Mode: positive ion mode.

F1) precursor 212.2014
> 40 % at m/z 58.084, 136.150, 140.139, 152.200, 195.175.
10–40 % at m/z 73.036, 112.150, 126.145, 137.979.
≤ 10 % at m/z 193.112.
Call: Best ion formula, uncertain: C13H26NO+. Some main peaks are unassigned, so the spectrum may be mixed. It comes off at 1634 s.

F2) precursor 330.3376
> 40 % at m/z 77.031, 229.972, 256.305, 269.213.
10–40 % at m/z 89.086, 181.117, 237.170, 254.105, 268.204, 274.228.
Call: Best ion formula, uncertain: C20H44NO2+. Some main peaks are unassigned, so the spectrum may be mixed. It comes off at 1629 s.

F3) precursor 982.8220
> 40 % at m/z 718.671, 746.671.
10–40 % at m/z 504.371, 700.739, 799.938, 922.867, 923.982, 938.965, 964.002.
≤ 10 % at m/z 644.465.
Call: A weak lead: PC 50:2, C58H112NO8P, [M+H]+. This ion alone may not settle the call. Estimated probability 0.88. It comes off at 1636 s.
Assigned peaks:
746.671 = C48H91O3P+•
718.671 = C46H88NO4+
644.465 = C35H67NO7P+
504.371 = C30H50NO5+

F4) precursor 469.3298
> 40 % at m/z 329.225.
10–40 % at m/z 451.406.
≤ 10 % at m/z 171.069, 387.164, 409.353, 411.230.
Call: Best ion formula, uncertain: C28H46NaO4+. A better scan would help confirm this. It comes off at 1635 s.

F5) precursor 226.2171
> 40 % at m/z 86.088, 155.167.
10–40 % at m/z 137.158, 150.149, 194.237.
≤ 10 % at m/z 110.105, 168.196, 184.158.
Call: Best ion formula, uncertain: C14H28NO+. A better scan would help confirm this. Some main peaks are unassigned, so the spectrum may be mixed. It comes off at 1634 s.

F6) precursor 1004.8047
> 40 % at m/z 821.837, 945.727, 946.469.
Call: Ion formula C58H112NNaO8P+; adduct and structure open. A better scan would help confirm this. It comes off at 1630 s.

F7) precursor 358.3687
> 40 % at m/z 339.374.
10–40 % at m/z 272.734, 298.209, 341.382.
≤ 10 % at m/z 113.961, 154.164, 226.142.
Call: Best ion formula, uncertain: C22H48NO2+. It comes off at 1636 s.

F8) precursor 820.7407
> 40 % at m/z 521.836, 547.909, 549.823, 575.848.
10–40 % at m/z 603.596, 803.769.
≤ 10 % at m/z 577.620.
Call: Best ion formula, uncertain: C51H98NO6+. Some main peaks are unassigned, so the spectrum may be mixed. It comes off at 1637 s.

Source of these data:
Source: Homo sapiens
Mass spectrometer: LTQ Orbitrap Velos
Study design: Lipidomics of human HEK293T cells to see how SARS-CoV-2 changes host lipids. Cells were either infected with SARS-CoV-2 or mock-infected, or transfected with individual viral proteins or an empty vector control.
Treatment: viral protein N plasmid
Time: 48 h
Strain: HEK293T
Material: cells
Dataset: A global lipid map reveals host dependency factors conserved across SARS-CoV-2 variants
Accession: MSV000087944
